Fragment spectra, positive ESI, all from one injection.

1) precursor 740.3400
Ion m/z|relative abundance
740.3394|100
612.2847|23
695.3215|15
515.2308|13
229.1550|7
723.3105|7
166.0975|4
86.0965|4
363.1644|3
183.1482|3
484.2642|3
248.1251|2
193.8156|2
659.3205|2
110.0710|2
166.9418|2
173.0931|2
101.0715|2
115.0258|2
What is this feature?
Likely formula C34H51N7O8S ([M+Na]+, ion C34H51N7NaO8S+). This ion alone may not settle the call. Estimated probability 0.76. Retention 2.6 min.
Assigned peaks: 86.0965 C5H12N+ | 101.0715 C4H9N2O+ | 110.0710 C5H8N3+ | 166.0975 C8H12N3O+ | 166.9418 C4NaO4S+ | 229.1550 C11H21N2O3+ | 695.3215 C33H48N6NaO7S+ loss of CH3NO | 740.3394 precursor

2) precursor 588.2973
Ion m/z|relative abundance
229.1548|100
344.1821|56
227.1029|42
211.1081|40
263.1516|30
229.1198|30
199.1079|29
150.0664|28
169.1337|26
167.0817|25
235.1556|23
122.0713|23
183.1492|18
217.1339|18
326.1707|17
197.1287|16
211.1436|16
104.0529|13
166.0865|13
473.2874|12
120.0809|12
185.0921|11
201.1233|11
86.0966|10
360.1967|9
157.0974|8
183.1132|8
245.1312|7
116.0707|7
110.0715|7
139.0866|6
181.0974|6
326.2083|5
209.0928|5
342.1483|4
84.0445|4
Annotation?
By mass alone: 169.1337 C9H17N2O+, 167.0817 C8H11N2O2+, 157.0974 C7H13N2O2+, 139.0866 C7H11N2O+, 122.0713 C6H8N3+, 120.0809 C8H10N+, 116.0707 C5H10NO2+, 110.0715 C5H8N3+, 86.0966 C5H12N+. No confident formula. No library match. Retention 2.6 min.

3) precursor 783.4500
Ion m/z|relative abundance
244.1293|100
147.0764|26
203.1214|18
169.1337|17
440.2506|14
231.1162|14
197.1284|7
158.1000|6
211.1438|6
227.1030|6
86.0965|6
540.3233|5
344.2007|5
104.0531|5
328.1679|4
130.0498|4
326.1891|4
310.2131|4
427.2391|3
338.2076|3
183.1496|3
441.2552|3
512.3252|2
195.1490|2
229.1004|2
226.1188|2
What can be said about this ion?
By mass alone: 169.1337 C9H17N2O+, 147.0764 C5H11N2O3+, 86.0965 C5H12N+. No confident formula. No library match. Retention 2.7 min.

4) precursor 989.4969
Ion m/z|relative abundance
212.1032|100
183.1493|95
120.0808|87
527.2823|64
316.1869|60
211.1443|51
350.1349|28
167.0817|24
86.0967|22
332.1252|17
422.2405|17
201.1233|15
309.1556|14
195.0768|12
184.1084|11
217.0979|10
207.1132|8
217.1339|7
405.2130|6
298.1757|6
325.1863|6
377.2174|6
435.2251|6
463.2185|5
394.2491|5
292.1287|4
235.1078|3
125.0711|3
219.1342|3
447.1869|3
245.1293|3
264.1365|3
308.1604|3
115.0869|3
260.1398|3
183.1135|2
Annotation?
By mass alone: 167.0817 C8H11N2O2+, 120.0808 C8H10N+, 86.0967 C5H12N+. Commonly read as 120.0808 (phenylalanine immonium), 86.0967 (leucine or isoleucine immonium), though other structures fit. No confident formula. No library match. Retention 2.6 min.

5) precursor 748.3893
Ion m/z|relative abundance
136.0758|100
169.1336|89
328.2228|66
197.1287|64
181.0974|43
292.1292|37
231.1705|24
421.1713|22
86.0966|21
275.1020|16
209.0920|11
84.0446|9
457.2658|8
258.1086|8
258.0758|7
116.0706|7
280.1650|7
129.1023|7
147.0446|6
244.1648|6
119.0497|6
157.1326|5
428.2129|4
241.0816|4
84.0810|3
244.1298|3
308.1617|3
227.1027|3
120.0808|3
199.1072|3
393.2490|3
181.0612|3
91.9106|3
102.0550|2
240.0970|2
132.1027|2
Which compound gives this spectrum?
Tentatively CC(C)CC(NC(=O)C(NC(=O)C1CCCN1C(=O)C(CCC(=O)O)NC(=O)C(CCC(N)=O)NC(=O)C(N)Cc1ccc(O)cc1)C(C)C)C(=O)O or a related isomer (C35H53N7O11, [M+H]+). Estimated probability 0.52. Retention 2.5 min.
Assigned peaks: 84.0446 C4H6NO+ | 86.0966 C5H12N+ | 116.0706 C5H10NO2+ | 119.0497 C8H7O+ | 129.1023 C6H13N2O+ | 136.0758 C8H10NO+ | 147.0446 C9H7O2+ | 169.1336 C9H17N2O+ | 181.0974 C9H13N2O2+ | 197.1287 C10H17N2O2+ | 209.0920 C10H13N2O3+ | 231.1705 C11H23N2O3+ | 258.0758 C14H12NO4+ | 258.1086 C10H16N3O5+ | 275.1020 C14H15N2O4+ | 280.1650 C14H22N3O3+ | 292.1292 C14H18N3O4+ | 328.2228 C16H30N3O4+
Structure candidates for C35H53N7O11 [M+H]+, most likely first: CC(C)CC(NC(=O)C(NC(=O)C1CCCN1C(=O)C(CCC(=O)O)NC(=O)C(CCC(N)=O)NC(=O)C(N)Cc1ccc(O)cc1)C(C)C)C(=O)O: 0.37 | not listed: 0.63

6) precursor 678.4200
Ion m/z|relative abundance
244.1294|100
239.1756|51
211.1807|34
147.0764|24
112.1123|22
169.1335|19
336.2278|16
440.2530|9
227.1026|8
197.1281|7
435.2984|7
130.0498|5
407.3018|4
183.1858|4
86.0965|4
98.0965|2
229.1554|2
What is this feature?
Best ion formula, uncertain: C33H56N7O8+. Estimated probability 0.65. Retention 2.7 min.
Assigned peaks: 112.1123 C7H14N+ | 130.0498 C5H8NO3+ | 147.0764 C5H11N2O3+ | 169.1335 C9H17N2O+ | 183.1858 C11H23N2+ | 197.1281 C10H17N2O2+ | 211.1807 C12H23N2O+ | 227.1026 C10H15N2O4+ | 239.1756 C13H23N2O2+ | 244.1294 C10H18N3O4+ | 336.2278 C18H30N3O3+

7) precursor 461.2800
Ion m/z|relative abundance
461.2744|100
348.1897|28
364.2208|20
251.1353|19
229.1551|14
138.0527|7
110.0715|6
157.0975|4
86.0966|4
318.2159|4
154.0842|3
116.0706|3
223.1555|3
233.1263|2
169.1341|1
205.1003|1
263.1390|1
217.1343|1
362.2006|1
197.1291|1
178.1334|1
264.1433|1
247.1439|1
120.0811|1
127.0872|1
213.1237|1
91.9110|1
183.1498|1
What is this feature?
By mass alone: 169.1341 C9H17N2O+, 157.0975 C7H13N2O2+, 116.0706 C5H10NO2+, 110.0715 C5H8N3+, 86.0966 C5H12N+. Commonly read as 110.0715 (histidine immonium), though other structures fit. No confident formula. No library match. Retention 2.6 min.

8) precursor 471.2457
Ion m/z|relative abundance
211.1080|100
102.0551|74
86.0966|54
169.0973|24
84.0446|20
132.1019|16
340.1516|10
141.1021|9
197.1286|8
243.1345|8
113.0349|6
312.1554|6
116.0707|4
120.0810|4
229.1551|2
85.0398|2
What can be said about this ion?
Best ion formula, uncertain: C21H35N4O8+. Estimated probability 0.58. Retention 2.6 min.
Assigned peaks: 84.0446 C4H6NO+ | 86.0966 C5H12N+ | 102.0551 C4H8NO2+ | 113.0349 C4H5N2O2+ | 132.1019 C6H14NO2+ | 141.1021 C7H13N2O+ | 169.0973 C8H13N2O2+ | 197.1286 C10H17N2O2+ | 211.1080 C10H15N2O3+ | 243.1345 C11H19N2O4+ | 312.1554 C14H22N3O5+ loss of C7H13NO3 | 340.1516 C15H22N3O6+ loss of C6H13NO2

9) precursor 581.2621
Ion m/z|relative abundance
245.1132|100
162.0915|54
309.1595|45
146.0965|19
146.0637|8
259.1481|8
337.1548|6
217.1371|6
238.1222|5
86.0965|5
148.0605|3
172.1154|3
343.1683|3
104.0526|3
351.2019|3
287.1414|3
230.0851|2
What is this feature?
By mass alone: 146.0965 C10H12N+, 86.0965 C5H12N+. No confident formula. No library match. Retention 2.5 min.

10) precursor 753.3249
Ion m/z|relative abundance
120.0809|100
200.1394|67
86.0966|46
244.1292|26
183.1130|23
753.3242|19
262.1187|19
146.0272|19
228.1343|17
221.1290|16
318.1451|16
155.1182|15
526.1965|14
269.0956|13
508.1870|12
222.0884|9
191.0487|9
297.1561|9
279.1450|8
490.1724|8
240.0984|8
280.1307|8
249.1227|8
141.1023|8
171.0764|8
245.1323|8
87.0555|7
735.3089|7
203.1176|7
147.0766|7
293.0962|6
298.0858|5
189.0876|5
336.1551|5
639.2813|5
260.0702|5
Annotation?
By mass alone: 171.0764 C7H11N2O3+, 155.1182 C8H15N2O+, 147.0766 C5H11N2O3+, 141.1023 C7H13N2O+, 120.0809 C8H10N+, 87.0555 C3H7N2O+, 86.0966 C5H12N+. Commonly read as 120.0809 (phenylalanine immonium), 86.0966 (leucine or isoleucine immonium), though other structures fit. No confident formula. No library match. Retention 2.5 min.

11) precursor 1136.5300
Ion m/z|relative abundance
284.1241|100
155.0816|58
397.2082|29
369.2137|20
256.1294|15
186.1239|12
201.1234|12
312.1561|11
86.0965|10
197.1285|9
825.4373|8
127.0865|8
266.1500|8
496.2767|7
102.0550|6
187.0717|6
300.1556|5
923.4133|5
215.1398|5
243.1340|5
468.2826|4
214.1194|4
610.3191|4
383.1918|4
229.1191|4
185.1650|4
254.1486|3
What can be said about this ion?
By mass alone: 155.0816 C7H11N2O2+, 127.0865 C6H11N2O+, 102.0550 C4H8NO2+, 86.0965 C5H12N+. No confident formula. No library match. Retention 2.6 min.

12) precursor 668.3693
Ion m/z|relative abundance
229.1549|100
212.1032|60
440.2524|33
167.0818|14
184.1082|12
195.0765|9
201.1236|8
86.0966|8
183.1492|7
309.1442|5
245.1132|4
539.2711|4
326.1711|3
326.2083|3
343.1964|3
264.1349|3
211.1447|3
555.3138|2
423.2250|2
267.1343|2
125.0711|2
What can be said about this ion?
By mass alone: 167.0818 C8H11N2O2+, 86.0966 C5H12N+. No confident formula. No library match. Retention 2.5 min.

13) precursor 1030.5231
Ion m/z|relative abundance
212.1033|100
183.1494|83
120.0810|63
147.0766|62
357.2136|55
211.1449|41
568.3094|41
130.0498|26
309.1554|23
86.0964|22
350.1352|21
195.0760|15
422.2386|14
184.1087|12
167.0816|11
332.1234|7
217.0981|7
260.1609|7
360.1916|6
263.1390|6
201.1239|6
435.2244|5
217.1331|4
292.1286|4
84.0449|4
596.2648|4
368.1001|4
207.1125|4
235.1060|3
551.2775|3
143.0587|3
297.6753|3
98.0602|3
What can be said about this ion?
By mass alone: 167.0816 C8H11N2O2+, 147.0766 C5H11N2O3+, 130.0498 C5H8NO3+, 120.0810 C8H10N+, 86.0964 C5H12N+. Commonly read as 120.0810 (phenylalanine immonium), 86.0964 (leucine or isoleucine immonium), though other structures fit. No confident formula. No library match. Retention 2.6 min.

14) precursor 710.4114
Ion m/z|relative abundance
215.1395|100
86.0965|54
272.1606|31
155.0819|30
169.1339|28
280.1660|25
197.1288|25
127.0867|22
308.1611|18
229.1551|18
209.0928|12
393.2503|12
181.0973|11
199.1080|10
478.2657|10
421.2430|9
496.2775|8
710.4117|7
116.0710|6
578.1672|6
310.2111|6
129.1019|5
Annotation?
Tentatively CC(C)CC(NC(=O)C(NC(=O)C1CCCN1C(=O)C(N)CCC(=O)O)C(C)C)C(=O)NCC(=O)N1CCCC1C(=O)NC(C(=O)O)C(C)C or a related isomer (C33H55N7O10, [M+H]+). Estimated probability 0.59. Retention 2.5 min.
Assigned peaks: 86.0965 C5H12N+ | 116.0710 C5H10NO2+ | 127.0867 C6H11N2O+ | 129.1019 C6H13N2O+ | 155.0819 C7H11N2O2+ | 169.1339 C9H17N2O+ | 181.0973 C9H13N2O2+ | 197.1288 C10H17N2O2+ | 199.1080 C9H15N2O3+ | 209.0928 C10H13N2O3+ | 215.1395 C10H19N2O3+ | 229.1551 C11H21N2O3+ | 272.1606 C12H22N3O4+ | 280.1660 C14H22N3O3+ | 421.2430 C20H37O9+ | 496.2775 C23H38N5O7+ | 710.4117 precursor
Structure candidates for C33H55N7O10 [M+H]+, most likely first: CC(C)CC(NC(=O)C(NC(=O)C1CCCN1C(=O)C(N)CCC(=O)O)C(C)C)C(=O)NCC(=O)N1CCCC1C(=O)NC(C(=O)O)C(C)C: 0.59 | not listed: 0.41

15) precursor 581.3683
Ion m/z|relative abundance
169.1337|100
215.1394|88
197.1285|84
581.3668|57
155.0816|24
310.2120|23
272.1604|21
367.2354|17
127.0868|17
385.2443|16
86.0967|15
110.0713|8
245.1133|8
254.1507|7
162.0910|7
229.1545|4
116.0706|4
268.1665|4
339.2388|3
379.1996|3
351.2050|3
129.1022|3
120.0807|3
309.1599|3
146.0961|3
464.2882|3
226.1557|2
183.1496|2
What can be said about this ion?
Tentatively CC(C)CC(NC(=O)C(NC(=O)C1CCCN1)C(C)C)C(=O)NCC(=O)N1CCCC1C(=O)NC(C(=O)O)C(C)C or a related isomer (C28H48N6O7, [M+H]+). Class: Polypeptides. Estimated probability 0.50. Retention 2.5 min.
Assigned peaks: 86.0967 C5H12N+ | 110.0713 C5H8N3+ | 127.0868 C6H11N2O+ | 155.0816 C7H11N2O2+ | 162.0910 C10H12NO+ | 169.1337 C9H17N2O+ | 197.1285 C10H17N2O2+ | 215.1394 C10H19N2O3+ | 245.1133 C10H17N2O5+ | 254.1507 C12H20N3O3+ | 272.1604 C12H22N3O4+ | 310.2120 C16H28N3O3+ | 367.2354 C18H31N4O4+ | 385.2443 C18H33N4O5+ loss of C10H16N2O2 | 581.3668 precursor
Structure candidates for C28H48N6O7 [M+H]+, most likely first: CC(C)CC(NC(=O)C(NC(=O)C1CCCN1)C(C)C)C(=O)NCC(=O)N1CCCC1C(=O)NC(C(=O)O)C(C)C: 0.19 | not listed: 0.81

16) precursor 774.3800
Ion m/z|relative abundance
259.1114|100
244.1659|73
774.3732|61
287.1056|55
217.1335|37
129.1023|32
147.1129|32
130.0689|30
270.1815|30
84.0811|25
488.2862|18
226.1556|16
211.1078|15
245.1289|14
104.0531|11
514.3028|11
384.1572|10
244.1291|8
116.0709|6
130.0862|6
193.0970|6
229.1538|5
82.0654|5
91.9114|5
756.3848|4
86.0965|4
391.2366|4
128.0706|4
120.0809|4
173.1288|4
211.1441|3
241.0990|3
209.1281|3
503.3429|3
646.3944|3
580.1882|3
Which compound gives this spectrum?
By mass alone: 147.1129 C6H15N2O2+, 130.0862 C6H12NO2+, 129.1023 C6H13N2O+, 116.0709 C5H10NO2+, 84.0811 C5H10N+. Commonly read as 84.0811 (lysine or pipecolate immonium), though other structures fit. No confident formula. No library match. Retention 2.5 min.

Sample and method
Sample origin: Bacillus cereus
Mass spectrometer: Q Exactive
Study design: Bacillus cereus AH187 wild type and mutant strains were grown on solid LB medium for 48 h. The design compares mutants with the wild type by untargeted mass spectrometry.
Preparation in this study: Solid LB culture, 48 h; LC-MS/MS on a Q Exactive.
This injection: medium: LB agar; time: 48 h; strain: AH187; genotype: tasA mutant
Title: Baccereus
